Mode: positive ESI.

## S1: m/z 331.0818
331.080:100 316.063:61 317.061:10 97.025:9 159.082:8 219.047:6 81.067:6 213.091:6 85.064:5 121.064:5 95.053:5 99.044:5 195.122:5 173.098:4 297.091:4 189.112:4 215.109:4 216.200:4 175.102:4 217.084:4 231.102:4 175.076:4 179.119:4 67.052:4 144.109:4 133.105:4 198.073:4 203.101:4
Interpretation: Tentative composition C17H15O7+. A better scan would help confirm this. tR 8.8 min.

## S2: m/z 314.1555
167.069:100[C9H11O3+ loss of C6H13NO3] 259.098:35 121.064:20[C8H9O+ loss of C7H15NO5] 125.060:16[C7H9O2+ loss of C8H15NO4] 243.104:14[C15H15O3+ loss of H9NO3] 241.089:14 168.072:14 215.112:13 260.101:12 79.052:12 99.044:12[C5H7O2+] 93.070:12[C7H9+] 149.101:11 165.087:11 175.075:11 149.061:11[C9H9O2+ loss of C6H15NO4] 119.086:10[C9H11+ loss of C6H13NO6] 169.094:10 277.105:10 213.093:9[C14H13O2+ loss of CH11NO4] 97.029:9[C5H5O2+] 91.054:8[C7H7+] 181.049:8[C9H9O4+ loss of C6H15NO2] 147.084:8 107.086:8[C8H11+] 232.106:7 177.095:7 95.051:6[C6H7O+] 196.098:6[C10H14NO3+ loss of C5H10O3] 187.104:6 185.099:6 181.094:6 107.047:5 109.101:5[C8H13+] 231.105:5 121.100:5[C9H13+ loss of C6H11NO6]
Interpretation: Ion C15H24NO6+, likely [M+NH4]+ of C15H20O6; structure open. A better scan would help confirm this. Estimated probability 0.74. tR 6.9 min.

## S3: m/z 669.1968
361.093:100[C18H17O8+] 362.093:25 523.144:14[C24H27O13+ loss of C6H10O4] 207.062:8 363.093:7[C14H19O11+] 125.056:4 177.058:4 524.146:4
Interpretation: Ion C30H37O17+, likely [M+H]+ of C30H36O17; structure open. Likely class: Flavonoids. A better scan would help confirm this. Estimated probability 0.92. tR 6.2 min.

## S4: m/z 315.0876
315.087:100[precursor] 300.063:54 301.066:14 272.067:7 167.033:3[C8H7O4+ loss of C9H8O2]
Interpretation: Tentative composition C17H15O6+. Estimated probability 0.80. tR 12.2 min.
Structure candidates, most likely first: Pectolinarigenin, COc1ccc(-c2cc(=O)c3c(O)c(OC)c(O)cc3o2)cc1 as [M+H]+, p=0.07; Rosinidin, COc1cc(-c2oc3cc(=[O+]C)cc(O)c-3cc2O)ccc1O as [M]+, p=0.05; Ermanin, COc1ccc(-c2oc3cc(O)cc(O)c3c(=O)c2OC)cc1 as [M+H]+, p=0.04; none of these, p=0.84

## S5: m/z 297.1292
99.044:100[C5H7O2+ loss of C10H14O4] 149.095:79[C10H13O+ loss of C5H8O5] 215.108:78[C14H15O2+ loss of CH6O4] 93.071:78[C7H9+] 111.008:71[C5H3O3+ loss of C10H18O3] 107.086:67[C8H11+ loss of C7H10O6] 243.101:63[C15H15O3+ loss of 3 H2O] 121.100:51[C9H13+ loss of C6H8O6] 187.109:41 177.091:36[C11H13O2+ loss of C4H8O4] 169.099:32 131.084:31[C10H11+ loss of C5H10O6] 121.066:29[C8H9O+ loss of C7H12O5] 233.116:29[C14H17O3+ loss of CH2O2 + H2O] 187.072:28 159.080:27[C11H11O+ loss of C4H10O5] 143.085:25[C11H11+ loss of C4H10O6] 123.044:25[C7H7O2+ loss of C8H14O4] 261.114:23[C15H17O4+ loss of 2 H2O] 197.096:22[C14H13O+ loss of CH8O5] 183.065:19[C9H11O4+ loss of C6H10O2] 105.069:18[C8H9+ loss of C7H12O6] 165.054:18[C9H9O3+ loss of C6H12O3] 135.079:18[C9H11O+ loss of C6H10O5] 175.074:17[C11H11O2+ loss of C4H10O4] 159.116:16[C12H15+ loss of C3H6O6] 71.050:16[C4H7O+] 91.053:15[C7H7+] 171.113:15 173.094:14 216.110:14 95.087:13[C7H11+] 163.074:13[C10H11O2+ loss of C5H10O4] 150.099:13 244.107:13 167.108:12[C10H15O2+ loss of C5H6O4]
Interpretation: Tentative composition C15H21O6+. Another ion of the same compound would help confirm this. Estimated probability 0.64. tR 7.1 min.

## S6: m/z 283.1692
173.095:100[C12H13O+ loss of C7H10O] 133.065:95[C9H9O+ loss of C10H14O] 81.033:64[C5H5O+] 105.070:50[C8H9+ loss of C11H14O2] 201.128:41[C14H17O+ loss of C5H6O] 247.133:37 133.100:34[C10H13+ loss of C9H10O2] 99.045:31[C5H7O2+ loss of C14H16] 145.100:29[C11H13+ loss of C8H10O2] 229.123:27[C15H17O2+ loss of C4H6] 159.080:26[C11H11O+ loss of C8H12O] 131.085:23[C10H11+ loss of C9H12O2] 179.106:20[C11H15O2+ loss of C8H8] 183.117:17[C14H15+ loss of C5H8O2] 174.099:16 134.069:14 155.084:13[C12H11+ loss of C7H12O2] 135.080:13[C9H11O+ loss of C10H12O] 95.049:13[C6H7O+ loss of C13H16O] 151.076:12[C9H11O2+ loss of C10H12] 139.074:12[C8H11O2+ loss of C11H12] 145.065:11[C10H9O+ loss of C9H14O] 161.095:9[C11H13O+ loss of C8H10O] 117.068:9[C9H9+ loss of C10H14O2] 171.082:9[C12H11O+ loss of C7H12O] 81.068:9[C6H9+] 143.083:9 147.080:9[C10H11O+ loss of C9H12O] 202.127:8 248.135:8 69.033:8[C4H5O+] 107.050:7[C7H7O+ loss of C12H16O] 149.096:7[C10H13O+ loss of C9H10O] 119.083:7 91.054:6[C7H7+ loss of C12H16O2] 93.069:6[C7H9+ loss of C12H14O2]
Interpretation: Tentative composition C19H23O2+. Estimated probability 0.54. tR 11.0 min.

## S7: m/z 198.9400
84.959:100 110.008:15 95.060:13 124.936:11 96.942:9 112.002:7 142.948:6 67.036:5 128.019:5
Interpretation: Reads as inorganic or metal-containing ion. Estimated probability 0.80. tR 0.8 min.

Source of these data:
Organism or sample type: Eremophila anomala
Instrument: micrOTOF-Q II
Study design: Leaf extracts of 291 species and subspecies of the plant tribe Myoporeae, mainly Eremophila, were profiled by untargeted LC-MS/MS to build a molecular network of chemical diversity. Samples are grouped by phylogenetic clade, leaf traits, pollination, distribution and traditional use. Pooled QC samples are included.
Phylogenetic clade: h10
Material: leaf extract
Setting: eremean
Project: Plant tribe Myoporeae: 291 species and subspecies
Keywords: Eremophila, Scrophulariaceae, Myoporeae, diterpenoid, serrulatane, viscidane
